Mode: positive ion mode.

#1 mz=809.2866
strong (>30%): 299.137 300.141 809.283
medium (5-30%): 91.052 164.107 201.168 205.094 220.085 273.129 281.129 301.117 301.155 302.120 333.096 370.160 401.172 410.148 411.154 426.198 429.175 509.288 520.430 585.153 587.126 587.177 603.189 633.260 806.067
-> Low-mass fragments fit 164.107 C10H14NO+. Eluted at 2.5 min.

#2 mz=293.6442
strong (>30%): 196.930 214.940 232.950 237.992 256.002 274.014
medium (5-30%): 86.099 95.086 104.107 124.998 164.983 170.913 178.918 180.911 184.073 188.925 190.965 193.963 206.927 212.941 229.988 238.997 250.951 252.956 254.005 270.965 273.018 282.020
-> Unassigned. Eluted at 3.6 min.

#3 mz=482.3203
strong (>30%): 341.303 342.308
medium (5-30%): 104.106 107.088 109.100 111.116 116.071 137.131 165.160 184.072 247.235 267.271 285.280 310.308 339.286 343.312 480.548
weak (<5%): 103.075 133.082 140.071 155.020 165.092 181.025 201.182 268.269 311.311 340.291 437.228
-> Neutral losses: C2H8NO4P to 341.303. Low-mass fragments fit 116.071 C5H10NO2+, 111.116 C8H15+, 104.106 C5H14NO+. Eluted at 4.1 min.

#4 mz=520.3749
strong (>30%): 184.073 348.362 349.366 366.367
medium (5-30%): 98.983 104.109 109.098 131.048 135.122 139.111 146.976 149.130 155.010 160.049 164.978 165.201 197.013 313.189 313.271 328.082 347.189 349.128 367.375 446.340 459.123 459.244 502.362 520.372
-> Tentative composition C27H55NO6P+. Eluted at 5.5 min.

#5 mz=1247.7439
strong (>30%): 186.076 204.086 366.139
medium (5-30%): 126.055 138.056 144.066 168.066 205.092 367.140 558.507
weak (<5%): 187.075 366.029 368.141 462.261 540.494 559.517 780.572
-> Low-mass fragments fit 168.066 C8H10NO3+, 144.066 C6H10NO3+. Eluted at 5.8 min.

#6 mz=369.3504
strong (>30%): 107.085 [C8H11+] 109.101 [C8H13+] 119.086 [C9H11+] 147.118 161.132 [C12H17+]
medium (5-30%): 91.056 95.039 95.083 105.070 [C8H9+] 121.100 [C9H13+] 129.050 133.101 [C10H13+] 135.116 [C10H15+] 137.130 149.095 149.133 [C11H17+] 159.118 173.134 175.147 [C13H19+] 177.172 189.164 [C14H21+] 215.176 217.193 247.244 259.245 261.254 312.354 369.351 [C27H45+ precursor]
-> The ion is C27H45+. Likely class: Steroids and steroid derivatives. (p = 1.00). Eluted at 5.9 min.

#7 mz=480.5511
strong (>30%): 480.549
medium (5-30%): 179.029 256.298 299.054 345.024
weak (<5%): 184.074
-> The ion is C33H70N+. A better scan would help confirm this. Eluted at 5.9 min.

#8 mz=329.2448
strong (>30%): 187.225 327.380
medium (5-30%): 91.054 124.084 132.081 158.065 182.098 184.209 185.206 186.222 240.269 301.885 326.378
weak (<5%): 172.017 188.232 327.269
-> Low-mass fragments fit 91.054 C7H7+. Eluted at 6.1 min.

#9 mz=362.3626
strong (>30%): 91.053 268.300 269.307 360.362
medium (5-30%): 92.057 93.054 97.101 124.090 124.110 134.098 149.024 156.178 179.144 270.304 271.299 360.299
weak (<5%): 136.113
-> Low-mass fragments fit 97.101 C7H13+, 93.054 C3H9O3+, 91.053 C7H7+. Eluted at 6.8 min.

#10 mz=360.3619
strong (>30%): 91.056 268.300 [C18H38N+ (C7H8 lost)] 360.363 [C25H46N+ precursor]
medium (5-30%): 89.023 92.050 163.073 269.304 277.212 358.372
-> [M]+ of C25H46N; a weak lead is Cetalkonium, CCCCCCCCCCCCCCCC[N+](C)(C)Cc1ccccc1 or something close to it. This spectrum alone may not be enough to confirm it. (p = 0.62). Eluted at 7.3 min.
Chance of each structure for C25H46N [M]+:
Cetalkonium, CCCCCCCCCCCCCCCC[N+](C)(C)Cc1ccccc1 (0.62)
none of these (0.38)

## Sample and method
Source: Mus musculus
MS platform: impact
Sample: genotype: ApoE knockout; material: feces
Data set: ApoE-Knockout Mice Hypoxia Antibiotics
Keywords: Fecal, Mouse, Hypoxia
